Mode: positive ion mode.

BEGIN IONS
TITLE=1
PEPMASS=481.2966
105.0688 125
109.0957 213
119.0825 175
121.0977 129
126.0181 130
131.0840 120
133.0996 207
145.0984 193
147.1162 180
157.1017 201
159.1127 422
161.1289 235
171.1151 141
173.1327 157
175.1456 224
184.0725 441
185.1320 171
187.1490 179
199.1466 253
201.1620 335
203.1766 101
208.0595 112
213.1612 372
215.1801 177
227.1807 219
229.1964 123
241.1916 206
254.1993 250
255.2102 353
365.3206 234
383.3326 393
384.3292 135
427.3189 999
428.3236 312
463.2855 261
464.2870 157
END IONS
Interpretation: Precursor loses H2O to 463.2855. Small ions: 147.1162 C11H15+, 126.0181 C5H4NO3+. Elutes at 5.4 min.

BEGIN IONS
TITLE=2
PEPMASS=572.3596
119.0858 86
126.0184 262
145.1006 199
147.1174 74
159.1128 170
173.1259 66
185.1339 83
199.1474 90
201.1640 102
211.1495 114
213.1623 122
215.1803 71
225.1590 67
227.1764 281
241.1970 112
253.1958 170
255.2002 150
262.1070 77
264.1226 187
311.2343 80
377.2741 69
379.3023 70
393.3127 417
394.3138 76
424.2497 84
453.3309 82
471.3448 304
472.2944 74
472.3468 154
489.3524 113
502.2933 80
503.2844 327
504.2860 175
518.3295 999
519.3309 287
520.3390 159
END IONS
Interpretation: Tentative composition C30H54NO7S+. (p = 0.56). Elutes at 5.2 min.
Annotated peaks: m/z 119.0858 C9H11+ | m/z 126.0184 C5H4NO3+ | m/z 145.1006 C11H13+ | m/z 185.1339 C11H21S+ | m/z 199.1474 C15H19+ | m/z 211.1495 C13H23S+ | m/z 213.1623 C16H21+ | m/z 215.1803 C13H27S+ | m/z 227.1764 C17H23+ | m/z 241.1970 C15H29S+ | m/z 253.1958 C16H29S+ | m/z 311.2343 C22H31O+ | m/z 424.2497 C23H38NO4S+ | m/z 502.2933 C29H44NO4S+ (loss of CH10O3) | m/z 518.3295 C30H48NO4S+ (loss of 3 H2O)
Candidates for C30H53NO7S [M+H]+, with the chance of each: 0.15 CC(CCC(=O)NCCS(=O)(=O)O)C1(C)CCC2(C)C1(C)C(O)CC1(C)C3(C)CCC(O)CC3CC(O)C12C | 0.03 CCC1C2CC(O)CCC2(C)C2CC(O)C3(C)C(C(C)CC(C)C(=O)NCCS(=O)(=O)O)CCC3C2C1(C)O | 0.03 CC(C)CC(CS(=O)(=O)O)NC(=O)CCC(C)C1CCC2C3C(O)CC4CC(O)CCC4(C)C3CC(O)C12C | 0.79 other

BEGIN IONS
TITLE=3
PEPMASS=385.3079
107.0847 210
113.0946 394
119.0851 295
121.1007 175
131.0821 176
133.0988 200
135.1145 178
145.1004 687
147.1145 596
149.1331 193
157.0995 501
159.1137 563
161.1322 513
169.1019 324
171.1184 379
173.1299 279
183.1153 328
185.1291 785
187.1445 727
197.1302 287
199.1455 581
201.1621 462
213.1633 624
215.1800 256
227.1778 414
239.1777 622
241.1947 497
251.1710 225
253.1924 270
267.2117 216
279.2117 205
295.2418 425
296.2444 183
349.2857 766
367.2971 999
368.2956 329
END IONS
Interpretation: Likely formula C26H44O4 ([M+H-2H2O]+, ion C26H41O2+). (p = 0.86). Elutes at 5.8 min.
Annotated peaks: m/z 107.0847 C8H11+ | m/z 113.0946 C7H13O+ | m/z 119.0851 C9H11+ | m/z 121.1007 C9H13+ | m/z 133.0988 C10H13+ | m/z 135.1145 C10H15+ | m/z 145.1004 C11H13+ | m/z 147.1145 C11H15+ | m/z 157.0995 C12H13+ | m/z 161.1322 C12H17+ | m/z 173.1299 C13H17+ | m/z 183.1153 C14H15+ | m/z 197.1302 C15H17+ | m/z 199.1455 C15H19+ | m/z 201.1621 C15H21+ | m/z 213.1633 C16H21+ | m/z 227.1778 C17H23+ | m/z 239.1777 C18H23+ | m/z 241.1947 C18H25+ | m/z 253.1924 C19H25+ | m/z 295.2418 C22H31+ (loss of C4H10O2) | m/z 349.2857 C26H37+ (loss of 2 H2O) | m/z 367.2971 C26H39O+ (loss of H2O)
Candidates for C26H44O4 [M+H-2H2O]+, with the chance of each: 0.46 CCC(=O)CCC(C)C1CCC2C3C(O)CC4CC(O)CCC4(C)C3CC(O)C12C | 0.05 CC(=O)CCC(C)C1CCC2C3C(O)CC4(C)CC(O)CCC4(C)C3CC(O)C12C | 0.49 other

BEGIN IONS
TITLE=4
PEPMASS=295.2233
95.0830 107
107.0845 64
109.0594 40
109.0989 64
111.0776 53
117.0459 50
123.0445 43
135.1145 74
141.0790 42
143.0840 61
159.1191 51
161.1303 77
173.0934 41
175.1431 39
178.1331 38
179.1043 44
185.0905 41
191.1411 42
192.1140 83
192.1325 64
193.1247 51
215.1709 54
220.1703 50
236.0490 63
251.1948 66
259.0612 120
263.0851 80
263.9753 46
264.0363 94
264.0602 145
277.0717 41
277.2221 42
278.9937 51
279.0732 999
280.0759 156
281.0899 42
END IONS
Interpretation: Tentative composition C18H31O3+. This scan alone may not settle the call. Some main peaks are unassigned, so the spectrum may be mixed. Elutes at 5.5 min.

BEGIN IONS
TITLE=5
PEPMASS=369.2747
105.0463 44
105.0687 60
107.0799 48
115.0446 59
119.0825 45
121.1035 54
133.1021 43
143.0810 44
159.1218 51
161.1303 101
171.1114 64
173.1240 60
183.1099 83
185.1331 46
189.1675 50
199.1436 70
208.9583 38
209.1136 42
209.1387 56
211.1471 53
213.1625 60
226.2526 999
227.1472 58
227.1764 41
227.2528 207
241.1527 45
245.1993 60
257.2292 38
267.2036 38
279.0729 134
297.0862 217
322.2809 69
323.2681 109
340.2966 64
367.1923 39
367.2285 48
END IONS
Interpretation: The ion is C25H37O2+. This scan alone may not settle the call. Some main peaks are unassigned, so the spectrum may be mixed. Elutes at 5.6 min.

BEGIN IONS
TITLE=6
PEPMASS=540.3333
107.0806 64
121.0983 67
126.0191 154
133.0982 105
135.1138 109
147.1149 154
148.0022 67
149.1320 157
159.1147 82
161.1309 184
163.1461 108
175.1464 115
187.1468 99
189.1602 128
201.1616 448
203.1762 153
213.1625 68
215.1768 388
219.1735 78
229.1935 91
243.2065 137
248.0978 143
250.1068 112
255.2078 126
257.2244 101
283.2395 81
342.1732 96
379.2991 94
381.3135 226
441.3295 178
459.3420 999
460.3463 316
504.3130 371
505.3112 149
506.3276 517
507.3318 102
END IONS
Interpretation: Tentative composition C29H50NO6S+. (p = 0.65). Elutes at 5.4 min.
Annotated peaks: m/z 147.1149 C11H15+ | m/z 149.1320 C11H17+ | m/z 159.1147 C12H15+ | m/z 161.1309 C12H17+ | m/z 163.1461 C12H19+ | m/z 175.1464 C13H19+ | m/z 187.1468 C14H19+ | m/z 201.1616 C15H21+ | m/z 203.1762 C15H23+ | m/z 213.1625 C16H21+ | m/z 215.1768 C16H23+ | m/z 219.1735 C15H23O+ | m/z 229.1935 C17H25+ | m/z 243.2065 C18H27+ | m/z 255.2078 C19H27+ | m/z 257.2244 C19H29+ | m/z 283.2395 C21H31+ | m/z 342.1732 C17H28NO4S+ | m/z 441.3295 C29H45O3+ (loss of H5NO3S) | m/z 459.3420 C29H47O4+ (loss of H3NO2S) | m/z 504.3130 C29H46NO4S+ (loss of 2 H2O)

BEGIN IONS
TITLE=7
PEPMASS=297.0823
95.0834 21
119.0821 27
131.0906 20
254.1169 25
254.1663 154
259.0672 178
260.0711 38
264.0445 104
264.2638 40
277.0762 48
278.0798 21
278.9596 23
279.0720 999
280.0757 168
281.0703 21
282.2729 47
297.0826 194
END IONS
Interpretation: Precursor loses H2O to 279.0720. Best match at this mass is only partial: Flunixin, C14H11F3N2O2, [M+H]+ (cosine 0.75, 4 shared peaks). Elutes at 5.4 min.

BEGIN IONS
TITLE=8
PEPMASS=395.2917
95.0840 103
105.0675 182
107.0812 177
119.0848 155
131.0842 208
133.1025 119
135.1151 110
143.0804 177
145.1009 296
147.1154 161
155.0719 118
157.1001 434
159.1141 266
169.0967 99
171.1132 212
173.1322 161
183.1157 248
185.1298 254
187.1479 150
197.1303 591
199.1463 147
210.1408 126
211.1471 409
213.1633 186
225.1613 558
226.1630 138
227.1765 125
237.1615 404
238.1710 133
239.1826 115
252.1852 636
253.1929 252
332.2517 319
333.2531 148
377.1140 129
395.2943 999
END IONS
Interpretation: Tentative composition C27H39O2+. Likely class: Steroids and steroid derivatives. (p = 0.69). Elutes at 5.7 min.
Annotated peaks: m/z 95.0840 C7H11+ | m/z 119.0848 C9H11+ | m/z 131.0842 C10H11+ | m/z 135.1151 C10H15+ | m/z 145.1009 C11H13+ | m/z 147.1154 C11H15+ | m/z 157.1001 C12H13+ | m/z 159.1141 C12H15+ | m/z 173.1322 C13H17+ | m/z 183.1157 C14H15+ | m/z 185.1298 C14H17+ | m/z 187.1479 C14H19+ | m/z 197.1303 C15H17+ | m/z 199.1463 C15H19+ | m/z 211.1471 C16H19+ | m/z 213.1633 C16H21+ | m/z 225.1613 C17H21+ | m/z 227.1765 C17H23+ | m/z 237.1615 C18H21+ | m/z 253.1929 C19H25+ | m/z 395.2943 precursor

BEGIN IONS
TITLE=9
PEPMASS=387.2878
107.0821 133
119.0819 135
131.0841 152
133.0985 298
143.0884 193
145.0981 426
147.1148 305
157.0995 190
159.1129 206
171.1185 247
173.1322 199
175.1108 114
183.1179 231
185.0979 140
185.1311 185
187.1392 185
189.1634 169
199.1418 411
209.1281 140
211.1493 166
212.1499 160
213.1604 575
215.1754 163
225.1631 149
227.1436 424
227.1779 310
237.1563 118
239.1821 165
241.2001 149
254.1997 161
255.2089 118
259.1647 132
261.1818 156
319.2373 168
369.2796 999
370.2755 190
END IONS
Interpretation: The ion is C25H39O3+. This scan alone may not settle the call. Elutes at 5.6 min.

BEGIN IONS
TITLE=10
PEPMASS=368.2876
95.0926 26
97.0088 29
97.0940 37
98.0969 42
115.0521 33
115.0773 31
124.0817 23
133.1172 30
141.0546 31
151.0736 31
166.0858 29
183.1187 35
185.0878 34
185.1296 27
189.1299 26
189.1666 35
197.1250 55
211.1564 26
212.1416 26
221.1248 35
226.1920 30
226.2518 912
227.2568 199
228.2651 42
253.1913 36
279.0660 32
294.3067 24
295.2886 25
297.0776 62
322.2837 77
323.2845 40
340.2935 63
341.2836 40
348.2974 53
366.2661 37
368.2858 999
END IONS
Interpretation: Formula candidates: C20H38N3O3+ (53% of fragment height). Elutes at 5.7 min.

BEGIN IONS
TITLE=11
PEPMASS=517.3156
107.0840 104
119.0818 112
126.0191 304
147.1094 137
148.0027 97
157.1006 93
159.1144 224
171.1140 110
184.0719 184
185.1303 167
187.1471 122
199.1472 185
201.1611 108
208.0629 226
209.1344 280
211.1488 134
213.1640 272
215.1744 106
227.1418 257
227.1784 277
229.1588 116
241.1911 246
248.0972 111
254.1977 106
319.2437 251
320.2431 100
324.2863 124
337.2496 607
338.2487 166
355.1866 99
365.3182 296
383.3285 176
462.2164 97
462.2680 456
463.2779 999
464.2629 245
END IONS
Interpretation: Likely formula C27H48O7S ([M+H]+, ion C27H49O7S+). Likely class: Steroids and steroid derivatives. This scan alone may not settle the call. (p = 0.89). Elutes at 5.5 min.
Annotated peaks: m/z 107.0840 C8H11+ | m/z 157.1006 C12H13+ | m/z 159.1144 C12H15+ | m/z 171.1140 C13H15+ | m/z 185.1303 C14H17+ | m/z 187.1471 C14H19+ | m/z 199.1472 C15H19+ | m/z 201.1611 C15H21+ | m/z 209.1344 C13H21S+ | m/z 211.1488 C13H23S+ | m/z 227.1418 C16H19O+ | m/z 227.1784 C17H23+ | m/z 241.1911 C18H25+ | m/z 337.2496 C24H33O+ | m/z 365.3182 C24H45S+ | m/z 383.3285 C24H47OS+

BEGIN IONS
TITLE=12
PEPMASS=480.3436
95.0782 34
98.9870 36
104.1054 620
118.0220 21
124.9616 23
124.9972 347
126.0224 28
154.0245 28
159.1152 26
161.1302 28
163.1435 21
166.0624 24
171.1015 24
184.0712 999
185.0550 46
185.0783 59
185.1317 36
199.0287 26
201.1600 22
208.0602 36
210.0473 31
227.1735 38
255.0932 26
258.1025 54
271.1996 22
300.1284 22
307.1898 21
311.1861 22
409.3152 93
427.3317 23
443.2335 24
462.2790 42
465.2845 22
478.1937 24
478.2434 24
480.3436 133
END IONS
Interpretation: Likely formula C24H50NO6P ([M+H]+, ion C24H51NO6P+). (p = 0.91). Elutes at 5.9 min.
Annotated peaks: m/z 104.1054 C5H14NO+ | m/z 184.0712 C5H15NO4P+ | m/z 185.0550 C5H14O5P+ | m/z 480.3436 precursor

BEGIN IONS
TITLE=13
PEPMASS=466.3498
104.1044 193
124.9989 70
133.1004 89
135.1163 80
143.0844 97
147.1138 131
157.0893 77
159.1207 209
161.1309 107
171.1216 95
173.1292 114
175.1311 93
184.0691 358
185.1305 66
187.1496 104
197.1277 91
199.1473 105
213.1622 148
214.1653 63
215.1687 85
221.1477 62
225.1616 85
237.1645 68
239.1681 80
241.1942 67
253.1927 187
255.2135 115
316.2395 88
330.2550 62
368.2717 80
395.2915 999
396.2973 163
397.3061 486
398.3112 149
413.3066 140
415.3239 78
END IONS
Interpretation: The ion is C27H48NO5+. Some main peaks are unassigned, so the spectrum may be mixed. Elutes at 5.7 min.

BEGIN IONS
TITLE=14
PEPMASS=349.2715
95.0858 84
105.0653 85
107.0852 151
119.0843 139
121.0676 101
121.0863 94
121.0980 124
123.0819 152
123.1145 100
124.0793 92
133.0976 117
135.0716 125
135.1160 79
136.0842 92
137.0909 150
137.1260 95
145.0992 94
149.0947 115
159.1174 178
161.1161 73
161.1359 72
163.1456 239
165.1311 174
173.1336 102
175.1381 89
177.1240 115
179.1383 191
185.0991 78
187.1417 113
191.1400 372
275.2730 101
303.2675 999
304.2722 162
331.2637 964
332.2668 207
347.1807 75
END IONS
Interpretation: Likely formula C22H36O3 ([M+H]+, ion C22H37O3+). (p = 0.76). Elutes at 5.8 min.
Annotated peaks: m/z 95.0858 C7H11+ | m/z 107.0852 C8H11+ | m/z 119.0843 C9H11+ | m/z 121.0863 C5H13O3+ | m/z 123.1145 C9H15+ | m/z 135.1160 C10H15+ | m/z 145.0992 C11H13+ | m/z 149.0947 C10H13O+ | m/z 161.1161 C8H17O3+ | m/z 163.1456 C12H19+ | m/z 191.1400 C13H19O+ | m/z 275.2730 C20H35+ (loss of C2H2O3) | m/z 303.2675 C21H35O+ (loss of CH2O2) | m/z 331.2637 C22H35O2+ (loss of H2O)

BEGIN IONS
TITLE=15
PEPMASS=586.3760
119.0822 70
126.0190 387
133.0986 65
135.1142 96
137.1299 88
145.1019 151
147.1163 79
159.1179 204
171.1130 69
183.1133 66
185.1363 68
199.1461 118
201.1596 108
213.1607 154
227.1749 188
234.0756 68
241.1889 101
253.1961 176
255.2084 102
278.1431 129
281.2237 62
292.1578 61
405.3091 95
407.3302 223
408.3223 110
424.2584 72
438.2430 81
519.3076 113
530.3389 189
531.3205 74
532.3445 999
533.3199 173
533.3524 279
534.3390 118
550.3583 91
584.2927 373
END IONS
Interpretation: Likely formula C31H55NO7S ([M+H]+, ion C31H56NO7S+). This scan alone may not settle the call. (p = 0.75). Elutes at 5.5 min.
Annotated peaks: m/z 126.0190 C5H4NO3+ | m/z 133.0986 C10H13+ | m/z 137.1299 C10H17+ | m/z 145.1019 C8H17S+ | m/z 147.1163 C11H15+ | m/z 159.1179 C9H19S+ | m/z 199.1461 C15H19+ | m/z 213.1607 C16H21+ | m/z 253.1961 C16H29S+ | m/z 255.2084 C19H27+ | m/z 281.2237 C21H29+ | m/z 292.1578 C13H26NO4S+ | m/z 405.3091 C29H41O+ | m/z 438.2430 C23H36NO7+ | m/z 519.3076 C30H47O5S+ (loss of CH9NO2) | m/z 532.3445 C31H50NO4S+ (loss of 3 H2O) | m/z 534.3390 C27H52NO7S+ (loss of C4H4)

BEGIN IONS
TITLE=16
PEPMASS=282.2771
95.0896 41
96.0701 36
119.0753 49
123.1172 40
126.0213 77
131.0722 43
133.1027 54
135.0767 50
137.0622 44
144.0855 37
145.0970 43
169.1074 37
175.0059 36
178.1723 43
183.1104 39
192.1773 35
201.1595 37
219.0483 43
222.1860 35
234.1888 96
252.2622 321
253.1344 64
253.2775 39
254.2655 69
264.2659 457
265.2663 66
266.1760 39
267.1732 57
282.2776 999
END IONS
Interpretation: Tentative composition C18H36NO+. Elutes at 5.4 min.

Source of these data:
Source given for the study: animalia
Instrument: maXis
Preparation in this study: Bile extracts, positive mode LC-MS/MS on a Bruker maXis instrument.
Material: bile
Method: positive mode LC-MS/MS, maXis
Project: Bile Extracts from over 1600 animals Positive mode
Keywords: Bile Acids, Animals, Bile Salts
Accession: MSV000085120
